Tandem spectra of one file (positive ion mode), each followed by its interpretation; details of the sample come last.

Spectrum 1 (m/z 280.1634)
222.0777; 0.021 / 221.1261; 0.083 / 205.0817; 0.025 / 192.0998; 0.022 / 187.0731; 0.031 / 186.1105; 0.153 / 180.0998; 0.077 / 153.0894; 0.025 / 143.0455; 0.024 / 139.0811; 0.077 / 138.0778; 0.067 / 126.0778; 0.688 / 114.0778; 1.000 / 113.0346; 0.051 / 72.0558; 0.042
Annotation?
Ion formula probably C16H23O4+. The selected precursor is its M+1 isotope peak. Observed at 4.7 min.

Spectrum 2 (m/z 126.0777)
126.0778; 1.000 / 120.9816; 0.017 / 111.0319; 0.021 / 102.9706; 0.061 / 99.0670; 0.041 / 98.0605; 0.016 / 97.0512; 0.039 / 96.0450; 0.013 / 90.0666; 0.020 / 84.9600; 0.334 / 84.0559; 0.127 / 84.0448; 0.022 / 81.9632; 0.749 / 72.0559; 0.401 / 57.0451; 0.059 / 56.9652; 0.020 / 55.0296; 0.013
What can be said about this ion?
Ion formula probably C4H8N5+. Observed at 4.7 min.

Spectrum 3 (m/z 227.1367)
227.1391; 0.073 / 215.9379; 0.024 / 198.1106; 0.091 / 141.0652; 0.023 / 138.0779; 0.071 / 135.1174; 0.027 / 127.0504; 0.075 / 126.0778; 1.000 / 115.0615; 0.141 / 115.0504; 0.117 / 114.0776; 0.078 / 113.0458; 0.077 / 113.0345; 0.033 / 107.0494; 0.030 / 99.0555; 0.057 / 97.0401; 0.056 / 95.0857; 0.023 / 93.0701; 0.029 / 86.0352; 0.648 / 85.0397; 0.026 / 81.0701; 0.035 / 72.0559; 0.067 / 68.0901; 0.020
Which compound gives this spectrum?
By mass alone: 138.0779 C5H8N5+. Formula: undetermined. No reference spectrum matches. Observed at 4.7 min.

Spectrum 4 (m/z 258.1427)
258.1431; 0.030 = C7H16N9O2+ (precursor) / 198.1104; 0.660 / 186.1104; 0.168 / 181.0840; 0.010 / 138.0779; 1.000 = C5H8N5+ (loss of C2H8N4O2) / 126.0778; 0.924 / 114.0778; 0.109 / 100.0759; 0.023 / 84.0559; 0.032 / 72.0558; 0.023
What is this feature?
Ion formula probably C7H16N9O2+. (p = 0.54). Observed at 4.7 min.

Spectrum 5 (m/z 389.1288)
389.1285; 0.109 = C12H22N4NaO9+ (precursor) / 371.1163; 0.016 / 353.1101; 0.022 / 314.0961; 0.098 = C10H17N3NaO7+ (loss of C2H5NO2) / 296.0860; 0.036 / 259.0906; 1.000 = C8H16N2NaO6+ (loss of C4H6N2O3) / 241.0799; 0.360 = C8H14N2NaO5+ (loss of C4H8N2O4) / 225.0610; 0.046 / 201.0859; 0.016 / 196.0332; 0.101 = C5H7N3NaO4+ (loss of C7H15NO5) / 184.0585; 0.087 = C6H11NNaO4+ / 153.0273; 0.010 / 149.0239; 0.031 / 138.0780; 0.016 / 129.0526; 0.338 = C4H10NaO3+ / 113.0352; 0.013 / 111.0442; 0.018 / 101.0599; 0.014 / 71.0859; 0.010 / 69.0701; 0.013
Best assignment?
Tentatively CCOC(=O)NNC(=O)OCCOCCOC(=O)NNC(=O)OCC (C12H22N4O9, [M+Na]+). Likely class: Carboxylic acids and derivatives. (p = 0.57). Observed at 4.7 min.
Chance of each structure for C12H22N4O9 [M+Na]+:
  CCOC(=O)NNC(=O)OCCOCCOC(=O)NNC(=O)OCC: 57%
  not listed: 43%

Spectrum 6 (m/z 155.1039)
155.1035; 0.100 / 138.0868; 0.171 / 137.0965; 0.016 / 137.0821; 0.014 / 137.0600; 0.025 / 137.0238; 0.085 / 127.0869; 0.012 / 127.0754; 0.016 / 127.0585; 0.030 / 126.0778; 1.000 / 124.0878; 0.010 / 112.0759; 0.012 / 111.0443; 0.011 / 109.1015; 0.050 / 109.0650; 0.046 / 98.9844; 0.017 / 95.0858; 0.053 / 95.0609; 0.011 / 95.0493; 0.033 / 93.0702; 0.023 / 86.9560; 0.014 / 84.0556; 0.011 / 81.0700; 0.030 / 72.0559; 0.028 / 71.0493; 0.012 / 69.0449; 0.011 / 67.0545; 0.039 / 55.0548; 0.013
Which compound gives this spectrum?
Ion formula probably C5H11N6+. Another ion of the same compound would help confirm this. (p = 0.70). Observed at 4.7 min.

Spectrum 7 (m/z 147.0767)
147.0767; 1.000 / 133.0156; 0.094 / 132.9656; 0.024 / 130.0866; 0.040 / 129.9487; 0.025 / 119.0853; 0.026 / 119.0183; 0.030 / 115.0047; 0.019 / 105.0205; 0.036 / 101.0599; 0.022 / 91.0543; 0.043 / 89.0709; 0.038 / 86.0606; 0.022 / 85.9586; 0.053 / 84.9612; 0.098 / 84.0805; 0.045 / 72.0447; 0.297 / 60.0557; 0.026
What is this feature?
Ion C5H11N2O3+, likely [M+H]+ of C5H10N2O3; structure open. Observed at 4.7 min.

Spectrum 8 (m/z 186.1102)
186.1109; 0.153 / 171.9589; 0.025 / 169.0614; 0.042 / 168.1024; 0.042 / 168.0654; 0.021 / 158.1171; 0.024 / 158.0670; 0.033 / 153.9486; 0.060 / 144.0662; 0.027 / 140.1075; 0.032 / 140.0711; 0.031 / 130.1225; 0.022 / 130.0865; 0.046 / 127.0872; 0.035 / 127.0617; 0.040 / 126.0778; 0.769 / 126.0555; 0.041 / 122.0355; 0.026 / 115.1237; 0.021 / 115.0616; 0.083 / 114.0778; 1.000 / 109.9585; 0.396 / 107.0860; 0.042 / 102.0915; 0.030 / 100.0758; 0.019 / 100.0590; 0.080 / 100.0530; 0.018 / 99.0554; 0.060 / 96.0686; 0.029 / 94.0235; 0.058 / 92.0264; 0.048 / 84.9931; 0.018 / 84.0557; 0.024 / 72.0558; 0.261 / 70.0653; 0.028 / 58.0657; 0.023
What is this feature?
Formula: undetermined. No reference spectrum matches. Observed at 4.8 min.

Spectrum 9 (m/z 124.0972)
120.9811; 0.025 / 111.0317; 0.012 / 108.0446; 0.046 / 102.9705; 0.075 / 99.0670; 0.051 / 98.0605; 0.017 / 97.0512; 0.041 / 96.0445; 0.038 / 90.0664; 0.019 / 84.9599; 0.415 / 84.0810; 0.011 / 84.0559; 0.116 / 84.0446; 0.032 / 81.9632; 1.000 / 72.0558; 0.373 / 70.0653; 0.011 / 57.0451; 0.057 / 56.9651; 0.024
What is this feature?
Formula: undetermined. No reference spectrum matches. Observed at 4.8 min.

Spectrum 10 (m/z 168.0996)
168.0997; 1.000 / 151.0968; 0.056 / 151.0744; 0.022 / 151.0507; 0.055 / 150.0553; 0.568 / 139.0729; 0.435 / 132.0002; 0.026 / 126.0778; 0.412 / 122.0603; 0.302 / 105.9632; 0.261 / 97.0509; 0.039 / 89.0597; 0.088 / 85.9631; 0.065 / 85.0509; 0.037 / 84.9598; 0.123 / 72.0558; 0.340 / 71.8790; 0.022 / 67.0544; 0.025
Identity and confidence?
Ion formula probably C5H10N7+. This spectrum alone may not be enough to confirm it. Observed at 4.7 min.

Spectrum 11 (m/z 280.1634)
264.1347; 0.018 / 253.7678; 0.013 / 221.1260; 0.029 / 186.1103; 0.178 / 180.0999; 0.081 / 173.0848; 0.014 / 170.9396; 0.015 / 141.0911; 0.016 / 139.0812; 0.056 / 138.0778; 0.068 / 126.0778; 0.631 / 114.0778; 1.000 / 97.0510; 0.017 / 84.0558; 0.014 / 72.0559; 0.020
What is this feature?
Ion formula probably C16H23O4+. The selected precursor is its M+1 isotope peak. Observed at 4.7 min.

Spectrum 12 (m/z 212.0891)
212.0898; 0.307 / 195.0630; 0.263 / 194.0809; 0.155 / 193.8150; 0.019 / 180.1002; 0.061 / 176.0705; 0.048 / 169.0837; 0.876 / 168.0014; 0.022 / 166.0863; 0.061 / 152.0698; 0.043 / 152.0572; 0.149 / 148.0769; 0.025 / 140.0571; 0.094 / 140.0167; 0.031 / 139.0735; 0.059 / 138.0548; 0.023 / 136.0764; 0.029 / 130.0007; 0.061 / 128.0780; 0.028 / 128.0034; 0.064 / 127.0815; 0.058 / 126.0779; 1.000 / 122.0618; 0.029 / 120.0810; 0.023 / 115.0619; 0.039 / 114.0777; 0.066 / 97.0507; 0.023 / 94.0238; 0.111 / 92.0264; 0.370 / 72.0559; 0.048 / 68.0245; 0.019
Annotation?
Neutral losses: NH3 to 195.0630, HNCO to 169.0837. Formula: undetermined. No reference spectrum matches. Observed at 4.7 min.

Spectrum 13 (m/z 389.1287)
389.1288; 0.131 = C12H22N4NaO9+ (precursor) / 371.1208; 0.017 / 353.1078; 0.029 / 338.0786; 0.013 / 314.0965; 0.099 = C10H17N3NaO7+ (loss of C2H5NO2) / 296.0861; 0.057 = C10H15N3NaO6+ (loss of C2H7NO3) / 294.9581; 0.011 / 259.0905; 1.000 = C8H16N2NaO6+ (loss of C4H6N2O3) / 241.0798; 0.384 = C8H14N2NaO5+ (loss of C4H8N2O4) / 229.0787; 0.014 / 225.0602; 0.087 / 201.0843; 0.016 / 196.0333; 0.151 = C5H7N3NaO4+ (loss of C7H15NO5) / 184.0583; 0.065 = C6H11NNaO4+ / 153.0279; 0.019 / 149.0239; 0.052 = C8H5O3+ / 147.0654; 0.019 / 138.0776; 0.012 / 129.0526; 0.350 = C4H10NaO3+ / 126.0779; 0.012 / 111.0445; 0.027 / 110.0223; 0.013 / 102.1066; 0.010 / 101.0595; 0.018 / 71.0854; 0.012
Identity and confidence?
Tentatively CCOC(=O)NNC(=O)OCCOCCOC(=O)NNC(=O)OCC (C12H22N4O9, [M+Na]+). Likely class: Carboxylic acids and derivatives. (p = 0.57). Observed at 4.8 min.
Chance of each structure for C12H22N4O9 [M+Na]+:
  CCOC(=O)NNC(=O)OCCOCCOC(=O)NNC(=O)OCC: 57%
  not listed: 43%

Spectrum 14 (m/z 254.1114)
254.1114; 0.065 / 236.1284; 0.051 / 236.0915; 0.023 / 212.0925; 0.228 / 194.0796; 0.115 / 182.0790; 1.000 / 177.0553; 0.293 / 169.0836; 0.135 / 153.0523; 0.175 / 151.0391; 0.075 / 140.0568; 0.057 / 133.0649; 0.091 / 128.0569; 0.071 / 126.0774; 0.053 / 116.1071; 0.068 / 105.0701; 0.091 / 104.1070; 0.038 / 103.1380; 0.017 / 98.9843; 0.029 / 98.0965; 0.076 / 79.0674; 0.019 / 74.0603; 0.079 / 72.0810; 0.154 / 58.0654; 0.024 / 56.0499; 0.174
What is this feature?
By mass alone: 116.1071 C6H14NO+, 98.0965 C6H12N+, 74.0603 C3H8NO+, 72.0810 C4H10N+, 56.0499 C3H6N+. Formula: undetermined. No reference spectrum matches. Observed at 4.7 min.

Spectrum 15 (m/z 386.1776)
231.0984; 0.249 / 229.0828; 0.056 / 213.0878; 0.096 / 201.0877; 0.019 / 158.0816; 0.066 = C7H12NO3+ / 145.0614; 0.098 = C5H9N2O3+ / 143.0454; 0.111 = C5H7N2O3+ / 141.0665; 0.024 / 139.0493; 0.014 / 131.0457; 0.016 / 127.0505; 0.474 = C5H7N2O2+ / 121.0500; 0.068 = C4H9O4+ / 119.0706; 0.096 = C5H11O3+ / 115.0501; 0.020 / 115.0394; 0.014 / 114.0559; 0.015 / 113.0348; 1.000 = C4H5N2O2+ / 111.0555; 0.139 = C5H7N2O+ / 107.0705; 0.053 = C4H11O3+ / 103.0393; 0.322 = C4H7O3+ / 101.0601; 0.055 = C5H9O2+ / 99.0554; 0.106 = C4H7N2O+ / 99.0447; 0.021 / 97.0400; 0.105 = C4H5N2O+ / 89.0598; 0.067 = C4H9O2+ / 88.0440; 0.010 / 88.0396; 0.053 = C3H6NO2+ / 87.0443; 0.200 = C4H7O2+ / 85.0398; 0.289 = C3H5N2O+ / 84.0445; 0.016 / 73.0288; 0.012 / 70.0290; 0.148 = C3H4NO+ / 69.0450; 0.022 / 66.0570; 0.010 / 57.0338; 0.019
Which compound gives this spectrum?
Ion formula probably C13H28N3O10+. (p = 0.55). Observed at 4.7 min.

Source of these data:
Instrument: Q Exactive
Preparation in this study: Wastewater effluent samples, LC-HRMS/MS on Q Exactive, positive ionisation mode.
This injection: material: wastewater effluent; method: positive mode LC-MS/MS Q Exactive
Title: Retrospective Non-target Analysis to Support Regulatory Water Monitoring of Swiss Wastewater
Tags: wastewater, wastewater effluent
